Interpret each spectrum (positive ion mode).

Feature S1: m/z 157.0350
46.0753 / 0.03 | 49.9958 / 0.03 | 51.9832 / 0.03 | 72.0127 / 0.03 | 76.9584 / 0.04 | 79.0001 / 0.04 | 79.0210 / 1.00 C2H7OS+ loss of C2H6OS | 81.0189 / 0.08 | 88.9366 / 0.04 | 100.9820 / 0.03 |
116.0049 / 0.06 | 118.9451 / 0.03 | 125.0160 / 0.04
Interpretation: The ion is C4H13O2S2+. This scan alone may not settle the call. Confidence 0.97. Eluted at 1.9 min.

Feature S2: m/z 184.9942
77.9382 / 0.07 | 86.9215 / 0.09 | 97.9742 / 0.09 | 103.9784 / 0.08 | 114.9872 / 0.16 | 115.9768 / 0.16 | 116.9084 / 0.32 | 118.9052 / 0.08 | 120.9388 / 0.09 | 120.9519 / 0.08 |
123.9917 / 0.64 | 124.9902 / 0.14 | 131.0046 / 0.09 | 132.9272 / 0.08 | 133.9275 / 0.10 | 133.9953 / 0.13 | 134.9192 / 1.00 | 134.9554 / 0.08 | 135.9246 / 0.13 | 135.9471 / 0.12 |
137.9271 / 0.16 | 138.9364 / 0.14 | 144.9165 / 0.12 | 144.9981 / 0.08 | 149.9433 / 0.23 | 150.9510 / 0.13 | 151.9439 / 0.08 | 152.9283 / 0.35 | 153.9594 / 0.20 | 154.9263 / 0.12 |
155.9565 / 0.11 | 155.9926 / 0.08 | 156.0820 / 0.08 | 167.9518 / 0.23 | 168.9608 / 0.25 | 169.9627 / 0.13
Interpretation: Reads as inorganic or metal-containing ion. Confidence 0.80. Eluted at 1.3 min.

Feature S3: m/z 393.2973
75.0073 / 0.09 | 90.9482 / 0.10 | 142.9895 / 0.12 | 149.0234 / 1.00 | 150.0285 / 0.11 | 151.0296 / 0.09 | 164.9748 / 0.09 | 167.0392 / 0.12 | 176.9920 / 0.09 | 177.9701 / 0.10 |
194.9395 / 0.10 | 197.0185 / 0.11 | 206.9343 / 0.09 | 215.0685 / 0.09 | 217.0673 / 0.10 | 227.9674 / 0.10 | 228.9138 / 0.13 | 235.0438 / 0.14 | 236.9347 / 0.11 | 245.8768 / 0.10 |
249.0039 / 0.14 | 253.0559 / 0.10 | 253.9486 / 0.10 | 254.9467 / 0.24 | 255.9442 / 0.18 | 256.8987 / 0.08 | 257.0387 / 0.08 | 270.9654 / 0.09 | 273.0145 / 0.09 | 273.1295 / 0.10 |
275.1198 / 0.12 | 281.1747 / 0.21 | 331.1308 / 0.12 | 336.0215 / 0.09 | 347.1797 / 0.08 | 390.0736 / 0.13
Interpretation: Tentative composition C22H42NaO4+. This spectrum alone may not be enough to confirm it. Much of the strong signal is not assigned to this ion. Eluted at 1.7 min.

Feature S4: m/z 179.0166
84.9642 / 0.05 | 88.8860 / 0.05 | 99.9856 / 0.05 | 100.9560 / 0.05 | 100.9800 / 0.06 | 101.0029 / 1.00 C2H6NaOS+ loss of C2H6OS | 102.0053 / 0.04 | 102.9975 / 0.14 | 107.9958 / 0.04 | 108.9877 / 0.04 |
109.0105 / 0.04 | 109.9924 / 0.05 | 110.0070 / 0.07 | 116.0049 / 0.06 | 117.0020 / 0.08 | 117.9990 / 0.04 | 119.0014 / 0.04 | 119.9532 / 0.03 | 125.0107 / 0.04 | 125.9217 / 0.03 |
126.0054 / 0.04 | 127.0104 / 0.04 | 137.0106 / 0.03 | 137.9267 / 0.04 | 138.1041 / 0.03 | 140.9950 / 0.04 | 157.0123 / 0.07 | 159.0014 / 0.04 | 174.9822 / 0.04 | 175.0333 / 0.04 |
176.9691 / 0.04
Interpretation: Tentative composition C4H12NaO2S2+. This ion alone may not settle the call. Confidence 0.74. Eluted at 1.5 min.

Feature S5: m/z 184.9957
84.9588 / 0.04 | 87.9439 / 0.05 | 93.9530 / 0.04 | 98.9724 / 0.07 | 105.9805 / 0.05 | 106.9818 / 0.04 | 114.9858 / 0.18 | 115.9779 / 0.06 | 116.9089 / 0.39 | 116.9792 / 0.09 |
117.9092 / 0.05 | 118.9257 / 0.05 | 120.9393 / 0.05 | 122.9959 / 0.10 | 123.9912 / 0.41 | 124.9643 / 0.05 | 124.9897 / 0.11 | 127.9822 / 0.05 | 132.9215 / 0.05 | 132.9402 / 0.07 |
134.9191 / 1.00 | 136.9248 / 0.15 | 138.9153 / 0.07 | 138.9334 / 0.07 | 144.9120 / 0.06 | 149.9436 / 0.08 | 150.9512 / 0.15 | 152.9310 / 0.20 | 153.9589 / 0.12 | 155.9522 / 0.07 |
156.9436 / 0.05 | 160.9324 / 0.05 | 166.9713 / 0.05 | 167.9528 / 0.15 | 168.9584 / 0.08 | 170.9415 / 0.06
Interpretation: Reads as inorganic or metal-containing ion. Confidence 0.80. Eluted at 0.9 min.

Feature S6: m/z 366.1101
82.8682 / 0.08 | 85.0383 / 0.17 | 100.0214 / 0.08 C4H6NS+ | 113.0336 / 0.08 C4H5N2O2+ | 114.0357 / 0.52 | 115.0403 / 0.07 | 116.0339 / 0.07 C4H6NO3+ | 127.0507 / 0.08 C5H7N2O2+ | 127.9913 / 0.07 C3H2N3OS+ | 128.9873 / 0.07 |
130.0463 / 0.07 | 134.9798 / 0.06 | 135.0121 / 0.08 | 142.0318 / 0.08 C6H8NOS+ | 154.9713 / 0.09 | 160.0425 / 1.00 C6H10NO2S+ | 161.0444 / 0.17 | 175.0675 / 0.10 | 195.0923 / 0.08 | 204.0249 / 0.09 |
204.9659 / 0.08 | 211.0519 / 0.07 C9H11N2O2S+ loss of C7H9NO3 | 213.0704 / 0.07 | 215.0656 / 0.08 C8H11N2O5+ loss of C8H9NS | 220.0709 / 0.07 C10H10N3O3+ loss of C6H10O2S | 222.0542 / 0.08 | 225.0745 / 0.14 C11H13O5+ loss of C5H7N3S | 228.9138 / 0.07 | 229.0963 / 0.11 C13H13N2O2+ loss of C3H7NO3S | 234.0765 / 0.08 C12H12NO4+ loss of C4H8N2OS |
244.9706 / 0.07 | 246.9347 / 0.07 | 247.0878 / 0.08 | 255.0665 / 0.08 | 264.0821 / 0.07 | 285.1635 / 0.09
Interpretation: Tentative composition C16H20N3O5S+. Confidence 0.66. Eluted at 2.8 min.

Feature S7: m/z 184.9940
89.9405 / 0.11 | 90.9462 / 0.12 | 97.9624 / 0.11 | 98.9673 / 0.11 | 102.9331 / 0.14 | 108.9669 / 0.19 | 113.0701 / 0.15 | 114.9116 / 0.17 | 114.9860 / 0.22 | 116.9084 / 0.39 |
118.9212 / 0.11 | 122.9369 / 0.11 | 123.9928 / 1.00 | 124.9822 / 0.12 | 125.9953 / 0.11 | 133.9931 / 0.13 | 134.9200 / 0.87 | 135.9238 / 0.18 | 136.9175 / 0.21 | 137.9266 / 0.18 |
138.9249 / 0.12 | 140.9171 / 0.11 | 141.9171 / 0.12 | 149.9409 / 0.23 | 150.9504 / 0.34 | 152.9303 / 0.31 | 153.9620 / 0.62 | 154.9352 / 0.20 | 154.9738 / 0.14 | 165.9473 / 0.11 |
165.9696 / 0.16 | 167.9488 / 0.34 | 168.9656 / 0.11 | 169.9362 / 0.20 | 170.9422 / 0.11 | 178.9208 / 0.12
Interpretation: No confident formula. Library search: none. Eluted at 1.9 min.

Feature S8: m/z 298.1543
92.0484 / 0.03 | 104.0476 / 0.06 | 106.0655 / 0.04 C7H8N+ loss of C10H12N2O2 | 117.0597 / 0.03 | 120.0433 / 0.06 C7H6NO+ loss of C10H14N2O | 120.0775 / 0.04 C3H10N3O2+ loss of C14H10 | 133.0443 / 0.04 | 133.0747 / 0.05 | 135.0912 / 0.29 C8H11N2+ loss of C9H9NO2 | 136.0924 / 0.07 |
147.0561 / 0.05 | 148.0595 / 0.03 | 149.0693 / 0.06 | 151.0950 / 0.04 | 153.0400 / 0.04 | 160.0831 / 0.08 | 161.0706 / 0.87 C9H9N2O+ loss of C8H11NO | 162.0734 / 0.16 | 162.8952 / 0.03 | 163.0740 / 0.05 |
164.1077 / 0.03 | 178.0977 / 0.47 C9H12N3O+ loss of C8H8O | 179.0992 / 0.08 | 220.1445 / 1.00 | 221.1459 / 0.15 | 240.1110 / 0.10 | 255.1332 / 0.07 | 264.1143 / 0.03 | 266.1317 / 0.04 | 268.1084 / 0.37 C15H14N3O2+ loss of C2H6 |
268.1471 / 0.07 | 269.1103 / 0.07 | 283.1308 / 0.33 C16H17N3O2+• | 283.1634 / 0.04 | 284.1353 / 0.08 | 298.1550 / 0.56 C17H20N3O2+ (precursor)
Interpretation: Ion C17H20N3O2+, likely [M+H]+ of C17H19N3O2; structure open. Confidence 0.80. Eluted at 3.5 min.
Structure candidates for C17H19N3O2 [M+H]+, most likely first: 44% COc1ccc2nc(Cc3ncc(C)c(OC)c3C)[nH]c2c1; 12% C=C1C(C)=C(OC)C(C)=CN1c1nc2ccc(OC)cc2[nH]1; 44% something else

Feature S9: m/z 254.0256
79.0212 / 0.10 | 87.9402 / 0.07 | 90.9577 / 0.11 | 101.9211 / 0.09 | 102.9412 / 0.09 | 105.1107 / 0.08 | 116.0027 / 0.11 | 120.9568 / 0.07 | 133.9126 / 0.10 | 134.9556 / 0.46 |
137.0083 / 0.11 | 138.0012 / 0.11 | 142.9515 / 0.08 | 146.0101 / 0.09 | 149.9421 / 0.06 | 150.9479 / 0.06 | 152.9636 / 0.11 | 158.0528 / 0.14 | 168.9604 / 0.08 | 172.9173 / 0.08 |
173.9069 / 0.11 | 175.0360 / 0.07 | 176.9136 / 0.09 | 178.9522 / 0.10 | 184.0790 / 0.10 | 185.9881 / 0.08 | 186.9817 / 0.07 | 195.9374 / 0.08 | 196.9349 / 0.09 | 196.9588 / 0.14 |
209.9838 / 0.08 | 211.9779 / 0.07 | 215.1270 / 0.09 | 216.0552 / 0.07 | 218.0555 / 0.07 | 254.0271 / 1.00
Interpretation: Tentative composition C9H9ClN5S+. Much of the strong signal is not assigned to this ion. Eluted at 1.1 min.

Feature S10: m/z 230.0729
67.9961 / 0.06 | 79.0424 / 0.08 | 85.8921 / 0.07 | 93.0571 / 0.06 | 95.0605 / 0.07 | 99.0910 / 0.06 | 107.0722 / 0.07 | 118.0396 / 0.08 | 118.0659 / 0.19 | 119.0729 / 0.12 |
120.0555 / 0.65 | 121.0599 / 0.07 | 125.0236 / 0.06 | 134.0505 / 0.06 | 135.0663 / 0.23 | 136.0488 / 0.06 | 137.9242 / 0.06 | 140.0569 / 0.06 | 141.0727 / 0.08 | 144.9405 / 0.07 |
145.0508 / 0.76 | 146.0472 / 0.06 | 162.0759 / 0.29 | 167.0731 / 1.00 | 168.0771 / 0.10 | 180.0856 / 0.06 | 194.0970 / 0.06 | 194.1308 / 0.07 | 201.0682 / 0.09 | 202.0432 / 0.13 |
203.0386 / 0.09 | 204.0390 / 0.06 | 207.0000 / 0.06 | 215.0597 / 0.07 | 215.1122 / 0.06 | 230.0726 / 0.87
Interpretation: The ion is C14H13ClN+. This scan alone may not settle the call. Eluted at 3.5 min.

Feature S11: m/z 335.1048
89.9405 / 0.07 | 91.0536 / 0.19 C7H7+ | 99.0244 / 0.10 | 100.0367 / 0.10 | 113.0258 / 0.06 | 114.0361 / 0.07 C5H8NS+ | 115.0381 / 0.08 C5H7O3+ | 126.0373 / 0.11 C6H8NS+ | 127.0452 / 0.06 | 128.0525 / 0.19 C6H10NS+ |
134.9569 / 0.16 | 152.9691 / 0.07 | 159.0914 / 0.20 C10H11N2+ loss of C6H8O4S | 160.0414 / 0.12 C6H10NO2S+ loss of C10H9NO2 | 171.0873 / 0.05 | 173.0502 / 0.10 | 174.0592 / 0.05 | 175.0607 / 0.06 | 176.0706 / 0.17 C10H10NO2+ loss of C6H9NO2S | 177.0728 / 0.06 |
178.9480 / 0.10 | 179.9633 / 0.07 | 190.0552 / 0.13 C10H10N2S+• | 191.0588 / 0.08 | 197.9732 / 0.08 | 198.9812 / 0.05 | 199.0877 / 0.06 | 203.0820 / 0.07 C11H11N2O2+ loss of C5H8O2S | 215.9819 / 0.07 | 216.0929 / 0.06 |
217.0933 / 0.06 | 243.0941 / 0.06 C14H15N2S+ loss of C2H4O4 | 289.1005 / 0.38 C15H17N2O2S+ loss of CH2O2 | 290.1038 / 0.12 | 291.0948 / 0.08 | 335.1057 / 1.00 C16H19N2O4S+ (precursor)
Interpretation: Likely Penicillin G, CC1(C)SC2C(NC(=O)Cc3ccccc3)C(=O)N2C1C(=O)O or a close isomer (C16H18N2O4S, [M+H]+). Confidence 0.73. Eluted at 2.8 min.
Structure candidates for C16H18N2O4S [M+H]+, most likely first: 36% Penicillin G, CC1(C)SC2C(NC(=O)Cc3ccccc3)C(=O)N2C1C(=O)O; 28% benzylpenillic acid, CC1(C)SC2C(C(=O)O)N=C(Cc3ccccc3)N2C1C(=O)O; 5% CC1(C(=O)O)CSC2C(NC(=O)Cc3ccccc3)C(=O)N2C1; 31% something else

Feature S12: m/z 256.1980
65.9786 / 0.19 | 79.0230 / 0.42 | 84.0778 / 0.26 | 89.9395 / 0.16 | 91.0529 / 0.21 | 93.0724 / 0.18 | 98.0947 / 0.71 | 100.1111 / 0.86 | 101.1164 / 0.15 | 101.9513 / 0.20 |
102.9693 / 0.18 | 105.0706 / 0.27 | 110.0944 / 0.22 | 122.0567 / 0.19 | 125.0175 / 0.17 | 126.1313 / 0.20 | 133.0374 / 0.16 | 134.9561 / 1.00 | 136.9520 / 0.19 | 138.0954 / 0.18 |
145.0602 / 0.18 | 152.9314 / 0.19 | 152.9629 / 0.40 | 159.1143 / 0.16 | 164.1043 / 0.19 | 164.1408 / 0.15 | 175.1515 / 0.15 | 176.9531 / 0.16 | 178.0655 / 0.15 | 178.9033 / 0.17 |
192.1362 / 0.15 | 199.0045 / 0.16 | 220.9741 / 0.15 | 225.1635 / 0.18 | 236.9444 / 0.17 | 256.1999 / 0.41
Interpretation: By mass alone: 100.1111 C6H14N+. No confident formula. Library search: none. Eluted at 3.5 min.

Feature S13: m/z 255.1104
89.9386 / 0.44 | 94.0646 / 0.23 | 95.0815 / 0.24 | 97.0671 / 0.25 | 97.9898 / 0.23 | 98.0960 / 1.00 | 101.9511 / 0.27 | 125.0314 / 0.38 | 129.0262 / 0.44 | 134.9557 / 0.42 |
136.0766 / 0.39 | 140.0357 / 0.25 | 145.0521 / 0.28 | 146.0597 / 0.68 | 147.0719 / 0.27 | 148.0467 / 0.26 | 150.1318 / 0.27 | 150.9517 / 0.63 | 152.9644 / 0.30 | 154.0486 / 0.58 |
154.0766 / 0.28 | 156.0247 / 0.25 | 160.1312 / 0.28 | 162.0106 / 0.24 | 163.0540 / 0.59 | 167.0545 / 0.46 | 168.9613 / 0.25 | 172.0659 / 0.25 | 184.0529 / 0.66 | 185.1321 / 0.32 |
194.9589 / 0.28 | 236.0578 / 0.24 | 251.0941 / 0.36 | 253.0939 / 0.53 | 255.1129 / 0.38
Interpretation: The ion is C13H16N2NaO2+. This ion alone may not settle the call. Much of the strong signal is not assigned to this ion. Eluted at 3.6 min.

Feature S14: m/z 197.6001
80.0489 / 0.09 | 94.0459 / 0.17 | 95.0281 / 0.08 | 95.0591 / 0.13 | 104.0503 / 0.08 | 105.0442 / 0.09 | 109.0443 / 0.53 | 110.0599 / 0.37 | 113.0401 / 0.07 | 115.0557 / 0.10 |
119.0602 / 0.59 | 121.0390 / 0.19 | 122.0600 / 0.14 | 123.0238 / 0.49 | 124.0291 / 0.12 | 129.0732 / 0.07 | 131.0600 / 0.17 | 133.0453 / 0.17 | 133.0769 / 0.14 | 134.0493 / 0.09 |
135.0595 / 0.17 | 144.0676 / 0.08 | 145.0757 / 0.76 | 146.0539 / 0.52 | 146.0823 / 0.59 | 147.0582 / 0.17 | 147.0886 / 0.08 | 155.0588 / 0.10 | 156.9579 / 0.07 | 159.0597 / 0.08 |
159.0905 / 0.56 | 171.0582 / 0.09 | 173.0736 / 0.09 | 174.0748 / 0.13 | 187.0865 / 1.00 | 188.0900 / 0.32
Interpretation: No confident formula. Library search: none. Eluted at 3.5 min.

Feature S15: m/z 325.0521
73.1016 / 0.06 C5H13+ | 95.0332 / 0.07 C2H7O4+ | 102.9815 / 0.10 | 104.9982 / 0.07 | 108.9130 / 0.07 | 112.0346 / 0.07 | 116.0162 / 0.44 C4H6NOS+ | 118.0124 / 0.06 C3H4NO4+ | 118.0319 / 0.11 C4H8NOS+ | 119.0882 / 0.07 C6H15S+ |
120.0120 / 0.06 C3H6NO2S+ | 120.9956 / 0.27 C3H5O3S+ | 122.0274 / 0.36 C3H8NO2S+ | 123.9884 / 0.06 | 131.9940 / 0.06 C4H6NS2+ loss of C6H11NO6 | 135.9215 / 0.06 | 151.9816 / 0.18 | 153.8943 / 0.15 | 153.9969 / 0.11 | 162.0220 / 1.00 C5H8NO3S+ from *SCC(NC(C)=O)C(=O)O |
163.0260 / 0.08 | 164.0352 / 0.11 | 168.9205 / 0.23 | 170.9144 / 0.17 | 177.9990 / 0.13 C5H8NO2S2+ loss of C5H9NO4 | 184.9350 / 0.11 | 186.0451 / 0.07 | 186.9271 / 0.25 | 187.0002 / 0.06 C6H7N2OS2+ loss of C4H10O5 | 188.9257 / 0.12 |
193.9944 / 0.06 C5H8NO3S2+ from *SSCC(NC(C)=O)C(=O)O | 196.9545 / 0.06 | 207.1776 / 0.06 | 221.0247 / 0.06 | 237.0355 / 0.08 C7H13N2O3S2+ loss of C3H4O3 | 246.9400 / 0.12
Interpretation: [M+H]+ of C10H16N2O6S2, probably N,N'-Diacetyl-L-cystine, CC(=O)NC(CSSCC(NC(C)=O)C(=O)O)C(=O)O. Likely class: Carboxylic acids and derivatives. Confidence 0.79. Eluted at 0.9 min.
Structure candidates for C10H16N2O6S2 [M+H]+, most likely first: 79% N,N'-Diacetyl-L-cystine, CC(=O)NC(CSSCC(NC(C)=O)C(=O)O)C(=O)O; 21% something else

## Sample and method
Instrument: maXis
Preparation in this study: 137 standards mixed equimolar at 10 uM, diluted 1:10 to 100 pM, injected in triplicate with washes; Bruker maXis, positive mode.
Sample metadata: dose: 5uM; material: 137 standards mixture; method: maXis, positive mode; run type: standard
Title: 137 Standards maXis No Background Positive
